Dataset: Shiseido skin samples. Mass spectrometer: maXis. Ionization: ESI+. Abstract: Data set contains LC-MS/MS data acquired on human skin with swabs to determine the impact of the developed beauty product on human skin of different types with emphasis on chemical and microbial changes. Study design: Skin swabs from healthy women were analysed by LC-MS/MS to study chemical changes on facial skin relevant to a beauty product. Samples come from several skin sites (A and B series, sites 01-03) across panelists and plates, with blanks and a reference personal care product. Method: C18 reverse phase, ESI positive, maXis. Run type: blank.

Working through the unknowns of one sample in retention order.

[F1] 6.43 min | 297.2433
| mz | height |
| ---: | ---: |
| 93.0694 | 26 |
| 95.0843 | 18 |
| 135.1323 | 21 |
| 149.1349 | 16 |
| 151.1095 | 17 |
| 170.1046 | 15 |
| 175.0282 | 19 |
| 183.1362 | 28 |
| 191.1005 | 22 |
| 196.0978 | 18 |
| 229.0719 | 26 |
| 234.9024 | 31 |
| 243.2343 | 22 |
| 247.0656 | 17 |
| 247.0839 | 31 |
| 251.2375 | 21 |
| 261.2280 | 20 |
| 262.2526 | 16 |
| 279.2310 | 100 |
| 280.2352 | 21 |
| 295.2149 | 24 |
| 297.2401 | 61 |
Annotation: Losses from the precursor: H2O to 279.2310, CH2O2 to 251.2375. Composition C18H33O3+; not identified further. Some main peaks are unassigned, so the spectrum may be mixed.

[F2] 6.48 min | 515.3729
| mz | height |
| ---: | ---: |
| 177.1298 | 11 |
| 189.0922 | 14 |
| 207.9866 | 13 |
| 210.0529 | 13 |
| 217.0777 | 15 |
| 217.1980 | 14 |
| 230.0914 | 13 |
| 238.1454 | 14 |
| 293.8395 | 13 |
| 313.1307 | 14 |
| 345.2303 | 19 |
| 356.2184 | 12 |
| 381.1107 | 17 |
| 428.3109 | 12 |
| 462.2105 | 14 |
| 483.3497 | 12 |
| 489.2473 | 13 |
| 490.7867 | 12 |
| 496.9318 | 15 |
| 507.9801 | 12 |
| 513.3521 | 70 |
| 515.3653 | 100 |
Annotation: Losses from the precursor: CH4O to 483.3497.

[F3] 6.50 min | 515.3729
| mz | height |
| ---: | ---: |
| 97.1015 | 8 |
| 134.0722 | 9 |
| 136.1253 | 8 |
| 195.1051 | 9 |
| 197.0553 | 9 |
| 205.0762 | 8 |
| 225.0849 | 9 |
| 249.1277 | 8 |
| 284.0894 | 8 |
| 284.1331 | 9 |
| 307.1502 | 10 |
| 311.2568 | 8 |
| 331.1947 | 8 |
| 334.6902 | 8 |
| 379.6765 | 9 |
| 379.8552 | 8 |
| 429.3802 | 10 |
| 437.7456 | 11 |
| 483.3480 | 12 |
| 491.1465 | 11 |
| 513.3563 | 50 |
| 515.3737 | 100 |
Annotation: Losses from the precursor: CH4O to 483.3480. Fragments with one fitting formula: 97.1015 C7H13+.

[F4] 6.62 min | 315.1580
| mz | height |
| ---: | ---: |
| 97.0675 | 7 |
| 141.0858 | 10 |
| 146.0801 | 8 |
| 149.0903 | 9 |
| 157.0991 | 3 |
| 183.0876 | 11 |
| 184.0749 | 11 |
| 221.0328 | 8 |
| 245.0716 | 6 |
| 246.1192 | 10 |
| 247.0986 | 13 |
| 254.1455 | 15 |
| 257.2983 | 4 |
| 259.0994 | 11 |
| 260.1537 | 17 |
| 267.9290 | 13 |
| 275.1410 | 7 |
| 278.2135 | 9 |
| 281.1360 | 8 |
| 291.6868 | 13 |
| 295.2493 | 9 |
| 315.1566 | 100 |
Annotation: Fragments with one fitting formula: 149.0903 C5H13N2O3+.

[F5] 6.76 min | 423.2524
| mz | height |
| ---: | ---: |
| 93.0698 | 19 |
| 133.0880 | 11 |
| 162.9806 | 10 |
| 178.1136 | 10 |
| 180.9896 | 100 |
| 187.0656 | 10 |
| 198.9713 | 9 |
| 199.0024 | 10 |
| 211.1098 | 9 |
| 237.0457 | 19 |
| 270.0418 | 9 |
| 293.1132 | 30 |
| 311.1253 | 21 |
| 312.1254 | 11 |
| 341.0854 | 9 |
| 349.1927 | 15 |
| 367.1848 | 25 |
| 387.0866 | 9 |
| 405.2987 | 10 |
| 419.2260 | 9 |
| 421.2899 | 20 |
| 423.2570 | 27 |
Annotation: [M+H]+ of C20H39O7P, probably dibutyl 2-dibutoxyphosphorylbutanedioate, CCCCOC(=O)CC(C(=O)OCCCC)P(=O)(OCCCC)OCCCC. This scan alone may not settle the call.
Possible structures for C20H39O7P [M+H]+ (probability): dibutyl 2-dibutoxyphosphorylbutanedioate, CCCCOC(=O)CC(C(=O)OCCCC)P(=O)(OCCCC)OCCCC (71%); other (29%)

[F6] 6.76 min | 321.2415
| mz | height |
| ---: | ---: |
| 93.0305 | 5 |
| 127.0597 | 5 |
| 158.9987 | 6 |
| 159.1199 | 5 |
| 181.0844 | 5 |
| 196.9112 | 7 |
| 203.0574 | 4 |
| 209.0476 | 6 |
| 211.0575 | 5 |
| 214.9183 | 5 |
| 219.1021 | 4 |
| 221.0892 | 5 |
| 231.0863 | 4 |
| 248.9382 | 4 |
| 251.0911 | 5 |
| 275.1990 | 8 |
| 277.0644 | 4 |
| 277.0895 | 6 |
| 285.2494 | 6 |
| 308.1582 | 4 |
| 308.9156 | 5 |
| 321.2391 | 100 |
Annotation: Losses from the precursor: C2H6O to 275.1990. Best ion formula, uncertain: C18H34NaO3+. This ion alone may not settle the call.

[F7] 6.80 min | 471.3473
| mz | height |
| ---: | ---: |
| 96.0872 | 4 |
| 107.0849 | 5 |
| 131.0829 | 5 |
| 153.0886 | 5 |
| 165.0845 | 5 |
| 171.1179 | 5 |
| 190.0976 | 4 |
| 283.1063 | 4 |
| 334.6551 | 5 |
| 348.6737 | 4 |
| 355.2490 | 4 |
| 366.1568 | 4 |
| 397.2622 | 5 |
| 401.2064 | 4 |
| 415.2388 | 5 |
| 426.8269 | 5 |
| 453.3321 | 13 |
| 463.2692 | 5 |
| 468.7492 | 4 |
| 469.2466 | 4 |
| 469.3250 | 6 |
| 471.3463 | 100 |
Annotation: Best ion formula, uncertain: C30H47O4+.

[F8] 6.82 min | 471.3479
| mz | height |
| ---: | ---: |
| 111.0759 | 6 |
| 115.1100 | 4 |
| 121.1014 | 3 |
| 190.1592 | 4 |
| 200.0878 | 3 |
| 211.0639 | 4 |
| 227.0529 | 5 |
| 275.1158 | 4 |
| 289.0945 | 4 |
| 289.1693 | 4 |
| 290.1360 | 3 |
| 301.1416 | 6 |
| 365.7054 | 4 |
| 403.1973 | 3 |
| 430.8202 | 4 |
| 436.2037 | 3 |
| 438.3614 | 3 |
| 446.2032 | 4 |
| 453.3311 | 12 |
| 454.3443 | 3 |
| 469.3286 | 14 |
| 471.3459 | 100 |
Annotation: Best ion formula, uncertain: C30H47O4+. This scan alone may not settle the call.

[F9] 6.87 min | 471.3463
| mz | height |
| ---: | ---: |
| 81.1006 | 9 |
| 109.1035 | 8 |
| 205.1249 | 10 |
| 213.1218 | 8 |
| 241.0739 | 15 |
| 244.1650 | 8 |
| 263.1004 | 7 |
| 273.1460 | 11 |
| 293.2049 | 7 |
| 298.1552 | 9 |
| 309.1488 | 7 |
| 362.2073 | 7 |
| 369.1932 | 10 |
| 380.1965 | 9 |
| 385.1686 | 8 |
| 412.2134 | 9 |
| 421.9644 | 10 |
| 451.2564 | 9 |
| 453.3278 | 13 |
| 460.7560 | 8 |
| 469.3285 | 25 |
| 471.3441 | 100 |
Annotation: Best ion formula, uncertain: C30H47O4+. This scan alone may not settle the call.

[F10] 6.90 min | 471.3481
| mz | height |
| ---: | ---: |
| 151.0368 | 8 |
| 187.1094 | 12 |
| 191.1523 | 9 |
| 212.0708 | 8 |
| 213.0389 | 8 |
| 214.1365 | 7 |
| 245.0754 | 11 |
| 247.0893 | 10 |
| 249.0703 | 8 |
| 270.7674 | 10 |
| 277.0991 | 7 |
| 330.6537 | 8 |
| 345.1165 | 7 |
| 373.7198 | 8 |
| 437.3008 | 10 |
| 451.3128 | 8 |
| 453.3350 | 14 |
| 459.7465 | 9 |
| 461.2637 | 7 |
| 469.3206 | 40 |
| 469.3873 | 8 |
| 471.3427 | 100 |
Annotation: Losses from the precursor: H2O to 453.3350. Best ion formula, uncertain: C30H47O4+. This scan alone may not settle the call.

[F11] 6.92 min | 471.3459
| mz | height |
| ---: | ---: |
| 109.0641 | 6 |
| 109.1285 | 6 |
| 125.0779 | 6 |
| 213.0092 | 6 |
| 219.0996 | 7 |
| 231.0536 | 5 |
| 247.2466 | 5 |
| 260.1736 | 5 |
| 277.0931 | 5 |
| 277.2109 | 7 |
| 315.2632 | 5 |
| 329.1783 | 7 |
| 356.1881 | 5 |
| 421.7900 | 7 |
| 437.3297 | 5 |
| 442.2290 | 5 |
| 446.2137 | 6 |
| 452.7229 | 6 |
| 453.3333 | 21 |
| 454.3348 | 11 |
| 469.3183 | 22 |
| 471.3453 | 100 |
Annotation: Losses from the precursor: H2O to 453.3333. Best ion formula, uncertain: C30H47O4+. This scan alone may not settle the call.

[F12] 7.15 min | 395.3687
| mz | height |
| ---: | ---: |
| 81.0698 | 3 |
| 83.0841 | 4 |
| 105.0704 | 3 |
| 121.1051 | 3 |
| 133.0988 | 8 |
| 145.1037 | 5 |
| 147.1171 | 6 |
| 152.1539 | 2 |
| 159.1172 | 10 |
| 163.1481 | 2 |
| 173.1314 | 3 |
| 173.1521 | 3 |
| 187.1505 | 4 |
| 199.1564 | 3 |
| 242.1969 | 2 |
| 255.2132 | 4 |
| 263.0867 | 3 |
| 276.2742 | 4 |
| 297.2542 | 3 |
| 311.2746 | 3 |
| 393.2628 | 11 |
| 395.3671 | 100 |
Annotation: Fragments with one fitting formula: 83.0841 C6H11+.

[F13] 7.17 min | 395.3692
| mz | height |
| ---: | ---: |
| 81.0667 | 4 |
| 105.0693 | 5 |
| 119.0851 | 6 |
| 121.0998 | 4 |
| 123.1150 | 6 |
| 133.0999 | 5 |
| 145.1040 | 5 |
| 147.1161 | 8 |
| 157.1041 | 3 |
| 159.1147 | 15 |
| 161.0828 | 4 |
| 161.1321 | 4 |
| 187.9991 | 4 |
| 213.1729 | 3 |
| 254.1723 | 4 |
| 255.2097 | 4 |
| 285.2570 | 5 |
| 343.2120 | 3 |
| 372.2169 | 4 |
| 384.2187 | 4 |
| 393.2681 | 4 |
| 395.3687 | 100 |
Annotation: No confident match or formula.

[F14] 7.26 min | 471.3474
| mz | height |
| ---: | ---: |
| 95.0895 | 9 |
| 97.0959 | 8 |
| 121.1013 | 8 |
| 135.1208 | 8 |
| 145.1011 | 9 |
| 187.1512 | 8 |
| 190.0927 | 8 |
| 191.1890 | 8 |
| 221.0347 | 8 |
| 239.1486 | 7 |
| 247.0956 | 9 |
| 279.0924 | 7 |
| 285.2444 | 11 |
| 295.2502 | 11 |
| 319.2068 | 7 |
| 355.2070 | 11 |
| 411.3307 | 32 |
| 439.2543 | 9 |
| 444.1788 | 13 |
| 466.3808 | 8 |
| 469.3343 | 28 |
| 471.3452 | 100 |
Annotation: Best ion formula, uncertain: C30H47O4+.

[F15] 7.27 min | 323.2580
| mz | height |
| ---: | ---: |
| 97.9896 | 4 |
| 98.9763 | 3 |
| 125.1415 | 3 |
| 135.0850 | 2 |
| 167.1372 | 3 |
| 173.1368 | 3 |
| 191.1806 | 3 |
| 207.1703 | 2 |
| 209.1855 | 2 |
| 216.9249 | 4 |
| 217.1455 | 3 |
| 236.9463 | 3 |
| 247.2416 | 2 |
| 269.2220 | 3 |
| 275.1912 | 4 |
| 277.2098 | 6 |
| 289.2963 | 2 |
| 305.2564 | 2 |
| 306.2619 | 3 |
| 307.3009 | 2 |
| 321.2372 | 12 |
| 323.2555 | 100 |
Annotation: Best ion formula, uncertain: C18H36NaO3+. This ion alone may not settle the call.

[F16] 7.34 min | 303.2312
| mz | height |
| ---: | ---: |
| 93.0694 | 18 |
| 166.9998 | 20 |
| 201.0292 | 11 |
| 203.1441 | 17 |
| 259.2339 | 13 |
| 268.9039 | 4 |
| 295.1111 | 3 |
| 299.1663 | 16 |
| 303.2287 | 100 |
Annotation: Composition C18H32NaO2+; not identified further. This ion alone may not settle the call.

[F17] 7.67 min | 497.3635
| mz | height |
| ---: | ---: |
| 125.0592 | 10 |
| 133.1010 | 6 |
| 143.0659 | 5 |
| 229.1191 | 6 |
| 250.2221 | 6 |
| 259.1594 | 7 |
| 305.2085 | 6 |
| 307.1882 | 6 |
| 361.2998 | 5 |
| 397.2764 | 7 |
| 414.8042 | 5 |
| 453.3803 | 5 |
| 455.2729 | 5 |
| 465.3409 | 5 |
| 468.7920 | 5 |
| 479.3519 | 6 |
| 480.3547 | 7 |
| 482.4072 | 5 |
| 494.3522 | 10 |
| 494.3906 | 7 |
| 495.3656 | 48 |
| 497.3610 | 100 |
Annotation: Losses from the precursor: H2O to 479.3519, CH4O to 465.3409.

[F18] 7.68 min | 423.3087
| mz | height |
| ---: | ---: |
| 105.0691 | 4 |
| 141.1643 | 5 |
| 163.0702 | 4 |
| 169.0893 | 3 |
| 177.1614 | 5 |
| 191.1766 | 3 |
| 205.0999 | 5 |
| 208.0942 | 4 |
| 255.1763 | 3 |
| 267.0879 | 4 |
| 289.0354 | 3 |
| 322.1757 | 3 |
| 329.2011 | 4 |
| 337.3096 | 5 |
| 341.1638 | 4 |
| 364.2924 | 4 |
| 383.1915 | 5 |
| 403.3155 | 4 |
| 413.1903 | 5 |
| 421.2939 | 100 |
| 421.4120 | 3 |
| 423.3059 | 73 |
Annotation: No annotation.

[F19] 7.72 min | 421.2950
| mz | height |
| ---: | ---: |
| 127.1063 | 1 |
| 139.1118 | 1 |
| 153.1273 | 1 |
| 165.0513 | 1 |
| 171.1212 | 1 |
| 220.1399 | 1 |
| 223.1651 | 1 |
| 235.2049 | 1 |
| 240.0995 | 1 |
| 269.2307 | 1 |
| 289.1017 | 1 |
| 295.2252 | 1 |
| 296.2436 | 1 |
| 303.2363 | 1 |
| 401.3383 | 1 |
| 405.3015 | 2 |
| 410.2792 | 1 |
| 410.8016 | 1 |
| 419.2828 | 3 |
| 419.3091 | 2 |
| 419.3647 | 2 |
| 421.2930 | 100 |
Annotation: Best ion formula, uncertain: C23H42NaO5+. This ion alone may not settle the call.

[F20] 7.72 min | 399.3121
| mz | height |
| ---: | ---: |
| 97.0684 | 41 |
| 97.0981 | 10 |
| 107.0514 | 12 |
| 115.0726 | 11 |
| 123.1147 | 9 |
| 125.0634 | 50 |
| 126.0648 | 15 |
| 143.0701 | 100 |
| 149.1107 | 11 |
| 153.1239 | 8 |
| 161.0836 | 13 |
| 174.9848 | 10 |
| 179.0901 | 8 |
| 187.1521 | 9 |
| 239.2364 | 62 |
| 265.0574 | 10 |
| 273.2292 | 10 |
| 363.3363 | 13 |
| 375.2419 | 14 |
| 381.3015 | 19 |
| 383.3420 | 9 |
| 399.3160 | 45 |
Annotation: Losses from the precursor: H2O to 381.3015. Best ion formula, uncertain: C23H43O5+.

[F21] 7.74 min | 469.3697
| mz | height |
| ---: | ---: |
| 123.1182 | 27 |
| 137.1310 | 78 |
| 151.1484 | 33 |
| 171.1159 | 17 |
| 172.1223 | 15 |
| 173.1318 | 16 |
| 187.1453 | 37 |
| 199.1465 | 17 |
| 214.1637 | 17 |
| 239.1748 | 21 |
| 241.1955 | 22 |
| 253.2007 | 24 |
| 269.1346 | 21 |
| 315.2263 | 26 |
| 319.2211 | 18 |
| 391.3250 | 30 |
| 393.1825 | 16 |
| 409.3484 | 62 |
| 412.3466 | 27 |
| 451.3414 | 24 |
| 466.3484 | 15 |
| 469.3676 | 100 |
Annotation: Losses from the precursor: C2H4O2 to 409.3484, C6H6 to 391.3250. Best ion formula, uncertain: C31H49O3+. This scan alone may not settle the call.

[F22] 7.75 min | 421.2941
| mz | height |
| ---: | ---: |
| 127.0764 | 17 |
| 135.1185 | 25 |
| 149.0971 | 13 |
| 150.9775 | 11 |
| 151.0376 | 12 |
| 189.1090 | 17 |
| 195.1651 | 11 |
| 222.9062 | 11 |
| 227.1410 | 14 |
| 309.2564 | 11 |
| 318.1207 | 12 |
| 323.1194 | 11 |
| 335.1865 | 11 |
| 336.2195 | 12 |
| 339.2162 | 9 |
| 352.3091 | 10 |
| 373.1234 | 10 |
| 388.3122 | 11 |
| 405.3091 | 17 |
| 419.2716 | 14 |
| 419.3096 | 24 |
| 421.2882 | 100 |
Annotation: Best ion formula, uncertain: C23H42NaO5+. This ion alone may not settle the call.
